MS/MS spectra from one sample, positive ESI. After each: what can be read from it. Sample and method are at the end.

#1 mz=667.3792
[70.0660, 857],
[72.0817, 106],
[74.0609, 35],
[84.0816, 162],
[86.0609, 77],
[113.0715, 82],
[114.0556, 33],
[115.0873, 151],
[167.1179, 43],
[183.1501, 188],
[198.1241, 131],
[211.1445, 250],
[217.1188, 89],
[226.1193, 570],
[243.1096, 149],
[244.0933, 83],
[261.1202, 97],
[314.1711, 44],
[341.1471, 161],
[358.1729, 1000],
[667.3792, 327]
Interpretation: Fragments with one fitting formula: 115.0873 C5H11N2O+, 113.0715 C5H9N2O+, 86.0609 C4H8NO+, 84.0816 C5H10N+. Eluted at 5.8 min.

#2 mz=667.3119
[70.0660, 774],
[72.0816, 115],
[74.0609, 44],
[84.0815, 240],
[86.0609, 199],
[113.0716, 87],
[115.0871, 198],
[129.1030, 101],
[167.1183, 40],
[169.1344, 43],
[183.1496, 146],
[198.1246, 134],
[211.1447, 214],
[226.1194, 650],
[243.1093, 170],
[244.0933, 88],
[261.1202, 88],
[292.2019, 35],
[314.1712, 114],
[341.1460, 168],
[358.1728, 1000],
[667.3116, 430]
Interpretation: Fragments with one fitting formula: 129.1030 C6H13N2O+, 115.0871 C5H11N2O+, 113.0716 C5H9N2O+, 86.0609 C4H8NO+, 84.0815 C5H10N+, 72.0816 C4H10N+. Eluted at 5.8 min.

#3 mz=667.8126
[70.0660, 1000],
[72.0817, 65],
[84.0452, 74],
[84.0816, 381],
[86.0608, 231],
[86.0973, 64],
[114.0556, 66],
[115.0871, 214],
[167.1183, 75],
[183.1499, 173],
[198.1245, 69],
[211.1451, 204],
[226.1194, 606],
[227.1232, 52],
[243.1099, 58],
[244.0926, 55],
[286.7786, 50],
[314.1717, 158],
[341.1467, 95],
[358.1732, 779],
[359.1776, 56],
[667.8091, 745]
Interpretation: Fragments with one fitting formula: 167.1183 C9H15N2O+, 115.0871 C5H11N2O+, 114.0556 C5H8NO2+, 86.0973 C5H12N+, 86.0608 C4H8NO+, 84.0816 C5H10N+, 84.0452 C4H6NO+. Eluted at 5.8 min.

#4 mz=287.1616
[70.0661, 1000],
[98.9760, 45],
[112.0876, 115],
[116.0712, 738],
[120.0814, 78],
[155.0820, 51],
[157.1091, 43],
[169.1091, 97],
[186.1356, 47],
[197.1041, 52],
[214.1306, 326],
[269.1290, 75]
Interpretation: Ion formula probably C13H23N2O5+. Eluted at 5.9 min.
Peak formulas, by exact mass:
m/z 155.0820 C7H11N2O2+
m/z 120.0814 C8H10N+
m/z 116.0712 C5H10NO2+
m/z 70.0661 C4H8N+

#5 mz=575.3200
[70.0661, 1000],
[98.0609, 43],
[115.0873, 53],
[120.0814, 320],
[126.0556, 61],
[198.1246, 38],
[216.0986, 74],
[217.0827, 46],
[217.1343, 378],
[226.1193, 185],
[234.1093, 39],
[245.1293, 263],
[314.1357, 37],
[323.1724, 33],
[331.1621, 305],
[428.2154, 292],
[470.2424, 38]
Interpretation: Ion formula probably C26H44N6NaO7+. Another ion of the same compound would help confirm this. Eluted at 5.9 min.
Peak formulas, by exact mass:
m/z 428.2154 C18H30N5O7+
m/z 331.1621 C13H23N4O6+
m/z 245.1293 C14H17N2O2+
m/z 226.1193 C10H16N3O3+
m/z 217.1343 C13H17N2O+
m/z 216.0986 C8H14N3O4+
m/z 126.0556 C6H8NO2+
m/z 120.0814 C8H10N+
m/z 115.0873 C5H11N2O+
m/z 98.0609 C5H8NO+
m/z 70.0661 C4H8N+

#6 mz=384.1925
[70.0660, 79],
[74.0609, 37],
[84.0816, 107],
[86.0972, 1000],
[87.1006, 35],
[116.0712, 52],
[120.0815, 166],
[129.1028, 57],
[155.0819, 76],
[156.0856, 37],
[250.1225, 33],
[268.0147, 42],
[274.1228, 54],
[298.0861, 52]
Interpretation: Ion formula probably C21H26N3O4+. Eluted at 5.9 min.
Peak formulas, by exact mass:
m/z 155.0819 C7H11N2O2+
m/z 129.1028 C6H13N2O+
m/z 120.0815 C8H10N+
m/z 116.0712 C5H10NO2+
m/z 86.0972 C5H12N+
m/z 84.0816 C5H10N+
m/z 70.0660 C4H8N+

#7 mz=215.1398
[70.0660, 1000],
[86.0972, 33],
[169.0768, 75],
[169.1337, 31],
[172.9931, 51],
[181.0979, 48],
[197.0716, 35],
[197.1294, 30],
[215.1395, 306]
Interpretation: Likely formula C10H18N2O3 ([M+H]+, ion C10H19N2O3+). Likely class: Carboxylic acids and derivatives. Eluted at 5.9 min.
Peak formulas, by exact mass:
m/z 215.1395 C10H19N2O3+ precursor
m/z 181.0979 C9H13N2O2+
m/z 70.0660 C4H8N+

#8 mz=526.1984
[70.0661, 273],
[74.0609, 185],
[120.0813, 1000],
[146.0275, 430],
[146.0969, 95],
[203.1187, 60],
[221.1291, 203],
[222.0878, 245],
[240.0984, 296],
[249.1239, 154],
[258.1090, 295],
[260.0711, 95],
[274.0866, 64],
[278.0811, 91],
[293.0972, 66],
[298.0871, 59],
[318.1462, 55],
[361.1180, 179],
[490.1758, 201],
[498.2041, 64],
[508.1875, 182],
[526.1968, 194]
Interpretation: Losses from the precursor: H2O to 508.1875. Fragments with one fitting formula: 146.0969 C10H12N+, 120.0813 C8H10N+. Eluted at 6.0 min.

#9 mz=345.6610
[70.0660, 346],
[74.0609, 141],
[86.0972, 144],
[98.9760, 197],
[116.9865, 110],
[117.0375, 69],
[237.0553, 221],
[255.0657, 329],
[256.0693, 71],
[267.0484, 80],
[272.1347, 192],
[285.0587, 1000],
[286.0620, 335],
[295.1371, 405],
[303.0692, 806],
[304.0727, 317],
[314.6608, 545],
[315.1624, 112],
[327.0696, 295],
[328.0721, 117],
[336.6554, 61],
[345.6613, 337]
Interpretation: Fragments with one fitting formula: 86.0972 C5H12N+, 74.0609 C3H8NO+. Eluted at 6.0 min.

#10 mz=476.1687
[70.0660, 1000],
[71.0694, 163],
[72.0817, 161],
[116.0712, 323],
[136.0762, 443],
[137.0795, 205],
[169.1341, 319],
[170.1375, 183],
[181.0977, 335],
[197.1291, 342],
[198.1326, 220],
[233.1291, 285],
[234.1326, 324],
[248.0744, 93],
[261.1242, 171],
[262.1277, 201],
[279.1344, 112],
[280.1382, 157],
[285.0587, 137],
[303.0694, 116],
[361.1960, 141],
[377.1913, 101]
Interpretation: Fragments with one fitting formula: 169.1341 C9H17N2O+, 136.0762 C8H10NO+, 116.0712 C5H10NO2+. Eluted at 6.0 min.

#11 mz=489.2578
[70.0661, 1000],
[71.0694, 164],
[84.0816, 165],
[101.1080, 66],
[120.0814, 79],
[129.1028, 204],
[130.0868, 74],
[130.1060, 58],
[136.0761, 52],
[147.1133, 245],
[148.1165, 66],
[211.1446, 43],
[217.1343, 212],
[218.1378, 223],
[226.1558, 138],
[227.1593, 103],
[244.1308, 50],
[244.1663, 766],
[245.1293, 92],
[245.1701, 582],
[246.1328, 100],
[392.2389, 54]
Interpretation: Fragments with one fitting formula: 147.1133 C6H15N2O2+, 136.0761 C8H10NO+, 130.0868 C6H12NO2+, 129.1028 C6H13N2O+, 120.0814 C8H10N+, 101.1080 C5H13N2+, 84.0816 C5H10N+. Eluted at 6.2 min.

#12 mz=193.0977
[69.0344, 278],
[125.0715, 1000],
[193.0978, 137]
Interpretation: Likely formula C10H12N2O2 ([M+H]+, ion C10H13N2O2+). Eluted at 6.2 min.
Candidates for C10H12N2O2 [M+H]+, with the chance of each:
0.13 Azetidomonamide B, CC=CC(=O)NC1=CC(=O)C2CCN12
0.87 other
Peak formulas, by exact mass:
m/z 193.0978 C10H13N2O2+ precursor
m/z 125.0715 C6H9N2O+
m/z 69.0344 C4H5O+

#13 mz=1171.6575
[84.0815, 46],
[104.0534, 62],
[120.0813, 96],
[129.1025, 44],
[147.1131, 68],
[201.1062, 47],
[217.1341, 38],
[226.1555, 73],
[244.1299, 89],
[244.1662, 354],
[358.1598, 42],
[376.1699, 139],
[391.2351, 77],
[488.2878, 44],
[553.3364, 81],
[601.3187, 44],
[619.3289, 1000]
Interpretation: Fragments with one fitting formula: 147.1131 C6H15N2O2+, 120.0813 C8H10N+. Eluted at 6.3 min.

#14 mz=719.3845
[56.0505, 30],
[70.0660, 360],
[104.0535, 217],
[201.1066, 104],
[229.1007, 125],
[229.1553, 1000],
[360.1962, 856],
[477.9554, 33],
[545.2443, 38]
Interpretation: Ion formula probably C32H59N6O8S2+. Another ion of the same compound would help confirm this. Eluted at 6.4 min.
Peak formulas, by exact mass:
m/z 229.1553 C11H21N2O3+
m/z 229.1007 C10H17N2O2S+
m/z 201.1066 C9H17N2OS+
m/z 104.0535 C4H10NS+
m/z 70.0660 C4H8N+

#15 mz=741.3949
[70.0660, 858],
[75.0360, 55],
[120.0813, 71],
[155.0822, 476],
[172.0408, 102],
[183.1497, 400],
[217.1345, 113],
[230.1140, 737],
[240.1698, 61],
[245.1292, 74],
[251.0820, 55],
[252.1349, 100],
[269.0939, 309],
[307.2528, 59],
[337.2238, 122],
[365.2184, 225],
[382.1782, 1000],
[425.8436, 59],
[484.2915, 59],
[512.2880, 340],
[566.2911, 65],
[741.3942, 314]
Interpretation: Ion formula probably C36H53N8O9+. Eluted at 6.4 min.
Candidates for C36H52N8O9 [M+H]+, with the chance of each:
0.34 CCC(C)C(NC(=O)C1CCCN1C(=O)CNC(=O)C1CCCN1C(=O)C(N)Cc1ccccc1)C(=O)N1CCCC1C(=O)NC(CC(N)=O)C(=O)O
0.66 other
Peak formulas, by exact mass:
m/z 741.3942 C36H53N8O9+ precursor
m/z 365.2184 C17H33O8+
m/z 269.0939 C15H13N2O3+
m/z 252.1349 C12H18N3O3+
m/z 251.0820 C15H11N2O2+
m/z 245.1292 C14H17N2O2+
m/z 230.1140 C9H16N3O4+
m/z 217.1345 C13H17N2O+
m/z 183.1497 C10H19N2O+
m/z 172.0408 C10H6NO2+
m/z 155.0822 C7H11N2O2+
m/z 120.0813 C8H10N+
m/z 70.0660 C4H8N+

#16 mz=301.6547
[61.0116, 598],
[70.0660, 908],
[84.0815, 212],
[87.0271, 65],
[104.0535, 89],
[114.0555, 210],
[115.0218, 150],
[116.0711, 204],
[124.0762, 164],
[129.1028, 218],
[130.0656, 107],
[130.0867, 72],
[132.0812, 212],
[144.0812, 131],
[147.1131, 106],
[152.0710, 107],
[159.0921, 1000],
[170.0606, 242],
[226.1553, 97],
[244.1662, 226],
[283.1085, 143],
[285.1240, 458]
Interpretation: Fragments with one fitting formula: 84.0815 C5H10N+. Eluted at 6.4 min.

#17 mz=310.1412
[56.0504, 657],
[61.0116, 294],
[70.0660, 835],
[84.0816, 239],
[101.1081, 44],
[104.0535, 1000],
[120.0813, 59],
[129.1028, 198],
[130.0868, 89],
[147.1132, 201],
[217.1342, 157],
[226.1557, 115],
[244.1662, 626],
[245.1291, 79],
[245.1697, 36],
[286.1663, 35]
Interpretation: Fragments with one fitting formula: 147.1132 C6H15N2O2+, 130.0868 C6H12NO2+, 129.1028 C6H13N2O+, 120.0813 C8H10N+, 84.0816 C5H10N+. Eluted at 6.4 min.

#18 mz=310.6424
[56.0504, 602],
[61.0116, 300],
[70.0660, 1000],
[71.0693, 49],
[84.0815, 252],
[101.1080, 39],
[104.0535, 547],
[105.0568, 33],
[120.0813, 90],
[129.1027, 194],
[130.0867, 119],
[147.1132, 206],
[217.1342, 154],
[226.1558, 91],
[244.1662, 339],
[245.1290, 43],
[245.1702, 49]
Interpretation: Fragments with one fitting formula: 84.0815 C5H10N+. Eluted at 6.4 min.

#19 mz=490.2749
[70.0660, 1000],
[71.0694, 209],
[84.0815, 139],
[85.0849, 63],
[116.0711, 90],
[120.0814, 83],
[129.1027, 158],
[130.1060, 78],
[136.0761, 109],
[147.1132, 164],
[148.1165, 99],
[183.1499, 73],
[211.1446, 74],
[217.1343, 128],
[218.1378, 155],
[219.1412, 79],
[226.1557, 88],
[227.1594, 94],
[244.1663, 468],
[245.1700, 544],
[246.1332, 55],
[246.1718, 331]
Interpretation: Fragments with one fitting formula: 147.1132 C6H15N2O2+, 136.0761 C8H10NO+, 129.1027 C6H13N2O+, 120.0814 C8H10N+, 116.0711 C5H10NO2+, 84.0815 C5H10N+. Eluted at 6.4 min.

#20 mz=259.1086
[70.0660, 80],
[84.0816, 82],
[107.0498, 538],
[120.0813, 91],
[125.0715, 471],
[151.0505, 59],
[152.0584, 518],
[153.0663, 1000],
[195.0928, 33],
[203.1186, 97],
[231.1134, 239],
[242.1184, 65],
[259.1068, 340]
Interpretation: Losses from the precursor: CO to 231.1134. Candidate ion formulas, none certain: C14H15N2O3+, score 0.86. If right, neutral C14H14N2O3, [M+H]+. If C14H15N2O3+: main product ions: 231.1134 C13H15N2O2+, 203.1186 C12H15N2O+, 153.0663 C7H9N2O2+, 151.0505 C7H7N2O2+, 125.0715 C6H9N2O+, 120.0813 C8H10N+, 107.0498 C7H7O+, 84.0816 C5H10N+, 70.0660 C4H8N+. Eluted at 6.5 min.

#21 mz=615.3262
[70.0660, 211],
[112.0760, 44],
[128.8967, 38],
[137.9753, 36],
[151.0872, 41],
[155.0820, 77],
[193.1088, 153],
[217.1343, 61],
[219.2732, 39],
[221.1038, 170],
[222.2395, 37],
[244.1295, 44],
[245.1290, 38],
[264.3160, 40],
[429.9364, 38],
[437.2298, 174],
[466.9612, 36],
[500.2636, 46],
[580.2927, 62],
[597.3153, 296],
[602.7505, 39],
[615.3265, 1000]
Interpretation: Losses from the precursor: H2O to 597.3153. Fragments with one fitting formula: 155.0820 C7H11N2O2+, 151.0872 C8H11N2O+, 112.0760 C6H10NO+. Eluted at 6.5 min.

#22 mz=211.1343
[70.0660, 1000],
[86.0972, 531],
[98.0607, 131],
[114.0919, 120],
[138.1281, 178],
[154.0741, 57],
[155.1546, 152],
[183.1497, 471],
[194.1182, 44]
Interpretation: Fragments with one fitting formula: 86.0972 C5H12N+. Eluted at 6.6 min.

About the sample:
Organism: Pseudomonas putida
MS platform: Q Exactive
Study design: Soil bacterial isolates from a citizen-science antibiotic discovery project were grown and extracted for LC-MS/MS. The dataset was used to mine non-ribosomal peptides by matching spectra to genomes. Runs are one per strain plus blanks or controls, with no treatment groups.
Preparation in this study: Strains cultured, extracted and analyzed by LC-MS/MS on a Q Exactive.
Strain: NA-1
Title: Tiny Earth JGI strains Batch 1
MassIVE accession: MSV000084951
